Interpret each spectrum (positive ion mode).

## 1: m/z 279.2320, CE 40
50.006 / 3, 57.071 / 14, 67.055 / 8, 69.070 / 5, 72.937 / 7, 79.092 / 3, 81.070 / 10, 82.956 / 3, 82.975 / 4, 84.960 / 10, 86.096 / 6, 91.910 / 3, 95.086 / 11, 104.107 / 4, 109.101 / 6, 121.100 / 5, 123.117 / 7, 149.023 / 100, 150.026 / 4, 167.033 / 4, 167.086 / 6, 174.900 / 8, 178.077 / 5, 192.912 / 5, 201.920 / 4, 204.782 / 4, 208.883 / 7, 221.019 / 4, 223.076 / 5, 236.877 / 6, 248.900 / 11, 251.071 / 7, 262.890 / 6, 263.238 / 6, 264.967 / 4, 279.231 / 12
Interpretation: Tentative composition C18H31O2+. Some main peaks are unassigned, so the spectrum may be mixed. The spectrum may be mixed. Elutes at 223 s.

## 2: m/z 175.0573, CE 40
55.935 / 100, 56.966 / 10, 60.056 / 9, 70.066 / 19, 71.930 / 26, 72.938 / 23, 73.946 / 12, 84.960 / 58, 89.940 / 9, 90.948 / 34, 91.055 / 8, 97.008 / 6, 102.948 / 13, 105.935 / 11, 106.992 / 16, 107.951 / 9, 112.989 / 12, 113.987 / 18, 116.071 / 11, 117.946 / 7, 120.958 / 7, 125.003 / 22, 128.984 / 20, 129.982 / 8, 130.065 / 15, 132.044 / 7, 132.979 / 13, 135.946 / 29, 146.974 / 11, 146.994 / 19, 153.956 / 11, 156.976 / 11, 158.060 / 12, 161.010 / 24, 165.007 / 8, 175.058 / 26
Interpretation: Low-mass fragments fit 91.055 C7H7+. Formula: undetermined. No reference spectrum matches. The spectrum may be mixed. Elutes at 223 s.

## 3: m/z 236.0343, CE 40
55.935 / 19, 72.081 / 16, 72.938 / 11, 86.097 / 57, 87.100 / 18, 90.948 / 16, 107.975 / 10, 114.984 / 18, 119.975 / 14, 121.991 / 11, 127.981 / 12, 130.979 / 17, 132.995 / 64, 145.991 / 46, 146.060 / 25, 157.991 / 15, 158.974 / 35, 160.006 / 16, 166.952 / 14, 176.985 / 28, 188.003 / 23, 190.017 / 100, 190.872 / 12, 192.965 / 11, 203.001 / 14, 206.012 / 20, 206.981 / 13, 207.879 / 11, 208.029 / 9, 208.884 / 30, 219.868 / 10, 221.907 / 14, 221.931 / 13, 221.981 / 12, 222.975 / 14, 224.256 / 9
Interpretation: Reads as iron adduct ion (FeC8H15NO2Na+). The spectrum may be mixed. Elutes at 223 s.

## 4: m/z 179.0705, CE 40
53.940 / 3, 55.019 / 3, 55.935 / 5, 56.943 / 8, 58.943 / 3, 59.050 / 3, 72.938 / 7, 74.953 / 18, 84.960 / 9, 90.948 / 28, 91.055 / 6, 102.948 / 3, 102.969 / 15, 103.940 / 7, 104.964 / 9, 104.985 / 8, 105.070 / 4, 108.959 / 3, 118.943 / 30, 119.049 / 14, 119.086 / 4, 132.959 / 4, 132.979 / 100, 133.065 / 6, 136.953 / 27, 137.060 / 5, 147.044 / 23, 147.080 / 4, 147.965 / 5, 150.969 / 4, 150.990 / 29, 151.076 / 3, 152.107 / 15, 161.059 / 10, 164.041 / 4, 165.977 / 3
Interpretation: Low-mass fragments fit 91.055 C7H7+. Formula: undetermined. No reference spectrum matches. The spectrum may be mixed. Elutes at 222 s.

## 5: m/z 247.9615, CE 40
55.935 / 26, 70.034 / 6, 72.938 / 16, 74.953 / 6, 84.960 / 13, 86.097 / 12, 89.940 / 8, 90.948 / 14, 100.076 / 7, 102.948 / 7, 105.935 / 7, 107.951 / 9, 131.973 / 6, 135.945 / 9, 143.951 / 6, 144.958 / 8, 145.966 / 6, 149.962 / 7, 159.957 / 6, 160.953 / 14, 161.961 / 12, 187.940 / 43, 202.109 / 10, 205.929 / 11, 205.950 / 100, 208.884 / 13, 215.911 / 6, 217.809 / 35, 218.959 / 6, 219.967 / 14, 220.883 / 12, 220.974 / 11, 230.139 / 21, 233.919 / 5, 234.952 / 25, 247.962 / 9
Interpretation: Likely inorganic or metal-containing ion. The spectrum may be mixed. Elutes at 223 s.

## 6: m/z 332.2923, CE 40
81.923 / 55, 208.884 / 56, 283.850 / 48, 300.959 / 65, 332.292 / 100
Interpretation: Tentative composition C20H39NNaO+. Another ion of the same compound would help confirm this. Some main peaks are unassigned, so the spectrum may be mixed. Elutes at 223 s.

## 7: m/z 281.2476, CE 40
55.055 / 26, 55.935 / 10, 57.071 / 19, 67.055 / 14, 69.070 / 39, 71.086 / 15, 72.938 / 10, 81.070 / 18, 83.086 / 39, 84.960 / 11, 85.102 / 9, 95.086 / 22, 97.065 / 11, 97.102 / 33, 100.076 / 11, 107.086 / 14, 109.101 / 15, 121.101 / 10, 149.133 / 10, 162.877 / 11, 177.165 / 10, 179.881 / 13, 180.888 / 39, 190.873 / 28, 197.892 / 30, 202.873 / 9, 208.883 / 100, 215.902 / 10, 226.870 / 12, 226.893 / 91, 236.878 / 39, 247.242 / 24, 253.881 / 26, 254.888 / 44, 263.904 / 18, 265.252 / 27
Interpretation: Tentative composition C18H33O2+. This spectrum alone may not be enough to confirm it. Some main peaks are unassigned, so the spectrum may be mixed. The spectrum may be mixed. Elutes at 223 s.

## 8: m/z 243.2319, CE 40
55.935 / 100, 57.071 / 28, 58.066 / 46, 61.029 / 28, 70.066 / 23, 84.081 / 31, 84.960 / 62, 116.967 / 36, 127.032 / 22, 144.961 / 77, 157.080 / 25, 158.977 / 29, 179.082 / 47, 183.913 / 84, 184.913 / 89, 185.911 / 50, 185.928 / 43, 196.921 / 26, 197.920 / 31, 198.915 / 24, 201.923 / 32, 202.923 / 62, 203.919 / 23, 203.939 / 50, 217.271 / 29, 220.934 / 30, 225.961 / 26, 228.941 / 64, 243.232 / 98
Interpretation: Likely inorganic or metal-containing ion. The spectrum may be mixed. Elutes at 223 s.

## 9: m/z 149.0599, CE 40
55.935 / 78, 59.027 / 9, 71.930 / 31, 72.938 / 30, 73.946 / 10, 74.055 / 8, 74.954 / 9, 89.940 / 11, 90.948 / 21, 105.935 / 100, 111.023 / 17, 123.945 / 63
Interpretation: Likely inorganic or metal-containing ion. The spectrum may be mixed. Elutes at 223 s.

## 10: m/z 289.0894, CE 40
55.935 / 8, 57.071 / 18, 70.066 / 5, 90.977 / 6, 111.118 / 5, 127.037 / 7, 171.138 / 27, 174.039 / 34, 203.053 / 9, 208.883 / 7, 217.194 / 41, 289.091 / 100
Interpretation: Low-mass fragments fit 70.066 C4H8N+. Formula: undetermined. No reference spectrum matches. The spectrum may be mixed. Elutes at 223 s.

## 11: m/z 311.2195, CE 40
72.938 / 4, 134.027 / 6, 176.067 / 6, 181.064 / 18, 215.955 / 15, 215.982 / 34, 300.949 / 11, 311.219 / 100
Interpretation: Tentative composition C16H32NaO4+. Another ion of the same compound would help confirm this. Elutes at 222 s.

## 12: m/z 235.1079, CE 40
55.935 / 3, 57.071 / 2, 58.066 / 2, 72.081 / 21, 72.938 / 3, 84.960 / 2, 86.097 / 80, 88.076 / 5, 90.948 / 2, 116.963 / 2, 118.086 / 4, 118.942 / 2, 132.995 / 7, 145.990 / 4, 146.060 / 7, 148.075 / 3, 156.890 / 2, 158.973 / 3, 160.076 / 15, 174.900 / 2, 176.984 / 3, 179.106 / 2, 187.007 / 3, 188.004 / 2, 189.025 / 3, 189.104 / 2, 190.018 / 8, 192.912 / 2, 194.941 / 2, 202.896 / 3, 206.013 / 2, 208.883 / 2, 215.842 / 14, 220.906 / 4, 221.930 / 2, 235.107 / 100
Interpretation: C12H15N2O3+; most likely C12H14N2O3 as [M+H]+. No structure assigned. The spectrum may be mixed. Elutes at 224 s.

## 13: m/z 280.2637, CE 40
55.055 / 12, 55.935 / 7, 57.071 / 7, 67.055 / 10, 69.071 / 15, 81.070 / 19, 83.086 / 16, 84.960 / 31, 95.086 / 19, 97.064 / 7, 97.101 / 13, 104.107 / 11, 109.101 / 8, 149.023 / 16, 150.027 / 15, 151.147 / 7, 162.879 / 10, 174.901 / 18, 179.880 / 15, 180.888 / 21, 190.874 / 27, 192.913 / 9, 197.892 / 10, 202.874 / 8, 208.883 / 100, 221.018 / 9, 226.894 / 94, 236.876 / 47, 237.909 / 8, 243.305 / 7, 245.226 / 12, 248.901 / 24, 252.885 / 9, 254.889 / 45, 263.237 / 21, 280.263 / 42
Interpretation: Tentative composition C18H34NO+. This spectrum alone may not be enough to confirm it. Some main peaks are unassigned, so the spectrum may be mixed. The spectrum may be mixed. Elutes at 222 s.

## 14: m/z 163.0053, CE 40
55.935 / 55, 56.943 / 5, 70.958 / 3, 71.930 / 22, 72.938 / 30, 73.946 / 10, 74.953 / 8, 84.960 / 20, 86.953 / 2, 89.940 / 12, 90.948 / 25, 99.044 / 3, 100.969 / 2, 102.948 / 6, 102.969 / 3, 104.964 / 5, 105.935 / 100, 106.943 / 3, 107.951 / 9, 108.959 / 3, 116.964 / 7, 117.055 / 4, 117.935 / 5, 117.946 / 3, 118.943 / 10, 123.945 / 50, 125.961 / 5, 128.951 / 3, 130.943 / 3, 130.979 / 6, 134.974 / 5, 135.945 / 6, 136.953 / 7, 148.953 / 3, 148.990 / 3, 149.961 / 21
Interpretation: Likely inorganic or metal-containing ion. The spectrum may be mixed. Elutes at 222 s.

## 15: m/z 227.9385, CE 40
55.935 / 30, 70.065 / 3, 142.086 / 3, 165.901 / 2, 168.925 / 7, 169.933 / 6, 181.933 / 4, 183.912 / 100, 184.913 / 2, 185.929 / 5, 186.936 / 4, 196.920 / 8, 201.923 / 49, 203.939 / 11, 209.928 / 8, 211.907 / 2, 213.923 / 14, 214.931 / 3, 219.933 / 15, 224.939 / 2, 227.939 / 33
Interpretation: Likely inorganic or metal-containing ion. Elutes at 224 s.

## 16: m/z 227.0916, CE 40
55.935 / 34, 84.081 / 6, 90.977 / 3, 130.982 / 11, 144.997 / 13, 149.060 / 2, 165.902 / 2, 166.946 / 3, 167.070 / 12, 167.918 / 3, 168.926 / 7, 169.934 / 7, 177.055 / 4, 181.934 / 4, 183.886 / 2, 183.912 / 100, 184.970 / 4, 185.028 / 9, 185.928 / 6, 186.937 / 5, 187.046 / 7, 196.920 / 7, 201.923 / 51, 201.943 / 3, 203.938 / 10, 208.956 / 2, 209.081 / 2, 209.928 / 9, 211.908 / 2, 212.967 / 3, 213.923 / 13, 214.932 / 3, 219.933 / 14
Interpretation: Tentative composition C11H15O5+. Another ion of the same compound would help confirm this. Some main peaks are unassigned, so the spectrum may be mixed. The spectrum may be mixed. Elutes at 223 s.

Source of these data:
Species: Triticum aestivum
MS platform: Thermo Q Exactive HF-X Orbitrap
This injection: extract: 80% methanol; strain: Zhoumai 22; method: positive polarity, C18; material: grain; cultivar: ZM22; chromatography: Reversed phase; Thermo Hypersil GOLD C18 (100 x 2.1mm, 1.9um)
Study: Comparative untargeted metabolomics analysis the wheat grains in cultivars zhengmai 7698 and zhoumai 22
